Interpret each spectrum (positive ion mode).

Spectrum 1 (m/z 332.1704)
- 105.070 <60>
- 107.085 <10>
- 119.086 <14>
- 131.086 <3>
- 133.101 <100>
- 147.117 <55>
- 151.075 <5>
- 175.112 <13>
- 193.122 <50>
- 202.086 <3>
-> Tentative formulas, best first: C15H26NO7+ (score 0.87, explains 89%). If C15H26NO7+: assigned ions: 193.122 C12H17O2+, 175.112 C12H15O+, 151.075 C9H11O2+, 147.117 C11H15+, 133.101 C10H13+, 119.086 C9H11+, 107.085 C8H11+, 105.070 C8H9+. tR 3.0 min.

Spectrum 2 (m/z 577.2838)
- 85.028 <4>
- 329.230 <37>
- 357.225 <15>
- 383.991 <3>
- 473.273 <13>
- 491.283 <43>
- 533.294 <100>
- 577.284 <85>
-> Ion C25H46NaO13+, likely [M+Na]+ of C25H46O13; structure open. tR 3.8 min.
Peak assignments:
- 577.284: C25H46NaO13+ precursor
- 533.294: C24H46NaO11+ loss of CO2
- 491.283: C22H44NaO10+ loss of C3H2O3
- 357.225: C17H34NaO6+
- 329.230: C16H34NaO5+

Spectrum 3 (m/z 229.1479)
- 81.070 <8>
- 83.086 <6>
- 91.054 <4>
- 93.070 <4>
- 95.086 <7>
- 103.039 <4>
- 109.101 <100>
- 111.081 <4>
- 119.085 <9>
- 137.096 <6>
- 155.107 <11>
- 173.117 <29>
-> Small ions: 109.101 C8H13+, 95.086 C7H11+, 83.086 C6H11+, 81.070 C6H9+. tR 2.7 min.

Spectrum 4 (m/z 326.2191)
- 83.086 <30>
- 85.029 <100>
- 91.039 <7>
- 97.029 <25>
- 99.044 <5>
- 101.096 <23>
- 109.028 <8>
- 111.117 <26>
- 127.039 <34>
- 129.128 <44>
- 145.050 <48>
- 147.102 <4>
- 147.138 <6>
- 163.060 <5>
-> Best ion formula, uncertain: C14H32NO7+. tR 2.1 min.
Peak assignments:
- 163.060: C6H11O5+
- 147.138: C8H19O2+
- 145.050: C6H9O4+
- 129.128: C8H17O+
- 127.039: C6H7O3+
- 111.117: C8H15+
- 109.028: C6H5O2+
- 101.096: C6H13O+
- 99.044: C5H7O2+
- 97.029: C5H5O2+
- 91.039: C3H7O3+
- 85.029: C4H5O2+
- 83.086: C6H11+

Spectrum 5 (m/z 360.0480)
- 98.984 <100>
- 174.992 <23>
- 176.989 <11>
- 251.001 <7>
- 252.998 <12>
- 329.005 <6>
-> Best ion formula, uncertain: C10H24Cl3NO4P+. The selected precursor is its M+2 isotope peak. tR 4.6 min.

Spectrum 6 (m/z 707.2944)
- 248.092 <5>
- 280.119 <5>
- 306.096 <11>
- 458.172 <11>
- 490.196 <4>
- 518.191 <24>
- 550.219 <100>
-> Tentative formulas, best first: C37H47N4O6S2+ (score 0.33, explains 88%). tR 4.1 min.

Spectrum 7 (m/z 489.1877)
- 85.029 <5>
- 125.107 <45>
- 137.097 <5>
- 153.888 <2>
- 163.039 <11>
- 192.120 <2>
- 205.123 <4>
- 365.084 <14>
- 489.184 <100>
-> Small ions: 137.097 C9H13O+, 125.107 C7H13N2+, 85.029 C4H5O2+. tR 2.1 min.

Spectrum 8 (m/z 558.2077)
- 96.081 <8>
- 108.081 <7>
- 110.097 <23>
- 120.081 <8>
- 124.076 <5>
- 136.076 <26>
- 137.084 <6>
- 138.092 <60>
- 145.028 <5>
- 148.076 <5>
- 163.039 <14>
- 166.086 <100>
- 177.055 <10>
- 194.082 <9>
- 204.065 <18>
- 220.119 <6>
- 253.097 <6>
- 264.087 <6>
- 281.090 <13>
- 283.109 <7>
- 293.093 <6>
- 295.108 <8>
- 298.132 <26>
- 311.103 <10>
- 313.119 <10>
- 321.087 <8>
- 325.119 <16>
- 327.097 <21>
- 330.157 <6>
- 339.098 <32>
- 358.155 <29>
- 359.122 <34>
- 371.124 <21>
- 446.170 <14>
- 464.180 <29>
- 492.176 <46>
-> Best ion formula, uncertain: C27H32N3O10+. tR 2.8 min.
Peak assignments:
- 492.176: C26H26N3O7+ loss of CH6O3
- 464.180: C22H28N2O9+•
- 446.170: C25H24N3O5+
- 371.124: C19H19N2O6+
- 359.122: C15H21NO9+•
- 358.155: C22H20N3O2+
- 339.098: C18H15N2O5+
- 327.097: C17H15N2O5+
- 325.119: C18H17N2O4+
- 321.087: C18H13N2O4+
- 313.119: C17H17N2O4+
- 311.103: C17H15N2O4+
- 298.132: C17H18N2O3+•
- 295.108: C17H15N2O3+
- 293.093: C17H13N2O3+
- 283.109: C16H15N2O3+
- 281.090: C13H15NO6+•
- 264.087: C13H14NO5+
- 253.097: C15H13N2O2+
- 220.119: C9H18NO5+
- 204.065: C11H10NO3+
- 194.082: C10H12NO3+
- 177.055: C10H9O3+
- 166.086: C9H12NO2+
- 163.039: C9H7O3+
- 148.076: C9H10NO+
- 145.028: C9H5O2+
- 138.092: C8H12NO+
- 136.076: C8H10NO+
- 124.076: C7H10NO+
- 120.081: C8H10N+
- 110.097: C7H12N+
- 108.081: C7H10N+
- 96.081: C6H10N+

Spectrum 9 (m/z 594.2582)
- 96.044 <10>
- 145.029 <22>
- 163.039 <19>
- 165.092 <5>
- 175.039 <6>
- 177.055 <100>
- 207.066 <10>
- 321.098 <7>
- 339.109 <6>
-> Small ions: 96.044 C5H6NO+. Tentative formulas, best first: C26H44NO12S+ (score 0.18, explains 95%). tR 3.0 min.

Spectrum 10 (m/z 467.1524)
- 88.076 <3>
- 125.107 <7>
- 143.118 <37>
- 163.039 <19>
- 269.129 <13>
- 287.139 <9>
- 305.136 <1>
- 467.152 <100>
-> Small ions: 143.118 C7H15N2O+, 125.107 C7H13N2+, 88.076 C4H10NO+. Tentative formulas, best first: C17H27N2O13+ (score 0.42, explains 88%). tR 2.5 min.

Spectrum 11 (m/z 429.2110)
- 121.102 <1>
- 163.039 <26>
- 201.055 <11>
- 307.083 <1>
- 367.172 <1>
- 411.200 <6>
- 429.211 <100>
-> Neutral losses: H2O to 411.200. Tentative formulas, best first: C21H33O9+ (score 0.70, explains 70%); C19H34NaO9+ (score 0.12, explains 75%); C25H33O4S+ (score 0.12, explains 75%). The first would be C21H32O9 as [M+H]+. If C21H33O9+: fragment formulas: 411.200 C21H31O8+, 201.055 C12H9O3+, 163.039 C9H7O3+. tR 2.2 min.

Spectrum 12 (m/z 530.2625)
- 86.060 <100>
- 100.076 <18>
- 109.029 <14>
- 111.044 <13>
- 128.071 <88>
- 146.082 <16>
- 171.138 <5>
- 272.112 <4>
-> Best ion formula, uncertain: C26H36N5O7+. tR 2.1 min.
Peak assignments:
- 171.138: C10H19O2+
- 146.082: C6H12NO3+
- 128.071: C6H10NO2+
- 111.044: C6H7O2+
- 109.029: C6H5O2+
- 100.076: C5H10NO+
- 86.060: C4H8NO+

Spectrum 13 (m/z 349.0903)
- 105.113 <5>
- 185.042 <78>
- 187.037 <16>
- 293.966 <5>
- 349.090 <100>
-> Ion C15H18NaO8+, likely [M+Na]+ of C15H18O8; structure open. tR 1.7 min.
Possible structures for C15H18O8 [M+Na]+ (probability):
- O=C(O)C=Cc1ccc(OC2OC(CO)C(O)C(O)C2O)cc1 (30%)
- O=C(C=C(O)c1ccccc1)OC1OC(CO)C(O)C(O)C1O (7%)
- O=C(O)C=Cc1ccccc1OC1OC(CO)C(O)C(O)C1O (6%)
- O=C(C=Cc1ccccc1O)OC1OC(CO)C(O)C(O)C1O (4%)
- something else (53%)
Peak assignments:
- 349.090: C15H18NaO8+ precursor
- 187.037: C9H8NaO3+
- 185.042: C6H10NaO5+

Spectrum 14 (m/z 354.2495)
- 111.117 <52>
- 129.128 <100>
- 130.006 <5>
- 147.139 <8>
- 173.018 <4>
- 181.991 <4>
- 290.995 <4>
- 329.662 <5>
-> Tentative formulas, best first: C16H36NO7+ (score 0.65, explains 66%). The first would be C16H32O7 as [M+NH4]+. If C16H36NO7+: fragment formulas: 147.139 C8H19O2+, 129.128 C8H17O+, 111.117 C8H15+. tR 2.1 min.

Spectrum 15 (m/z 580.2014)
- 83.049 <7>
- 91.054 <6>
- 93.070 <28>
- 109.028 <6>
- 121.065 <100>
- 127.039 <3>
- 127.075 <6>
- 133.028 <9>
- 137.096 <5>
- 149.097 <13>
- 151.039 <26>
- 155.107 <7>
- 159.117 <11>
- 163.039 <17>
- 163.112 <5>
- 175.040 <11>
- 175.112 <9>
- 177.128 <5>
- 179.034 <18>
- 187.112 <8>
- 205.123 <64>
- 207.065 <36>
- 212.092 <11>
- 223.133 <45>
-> Small ions: 159.117 C12H15+, 155.107 C9H15O2+, 149.097 C10H13O+, 127.075 C7H11O2+, 121.065 C8H9O+, 109.028 C6H5O2+, 93.070 C7H9+, 91.054 C7H7+, 83.049 C5H7O+. Tentative formulas, best first: C20H39NO16P+ (score 0.22, explains 100%); C27H34NO13+ (score 0.17, explains 100%); C25H35NNaO13+ (score 0.13, explains 100%). tR 2.6 min.

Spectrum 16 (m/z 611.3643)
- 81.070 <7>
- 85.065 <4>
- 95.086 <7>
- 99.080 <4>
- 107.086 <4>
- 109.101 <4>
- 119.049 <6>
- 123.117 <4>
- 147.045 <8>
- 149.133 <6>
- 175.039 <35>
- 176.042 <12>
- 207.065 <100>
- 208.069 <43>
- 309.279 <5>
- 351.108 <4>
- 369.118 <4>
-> Small ions: 149.133 C11H17+, 95.086 C7H11+, 81.070 C6H9+. tR 3.1 min.

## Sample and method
Organism: Cucumis melo (melon)
Instrument: Q Exactive
Treatment: Bacillus subtilis 3610 alone
Material: leaves
Time: 5 days
Dataset: bacterized leaves
Keywords: Leaves changes after bacterization
Accession: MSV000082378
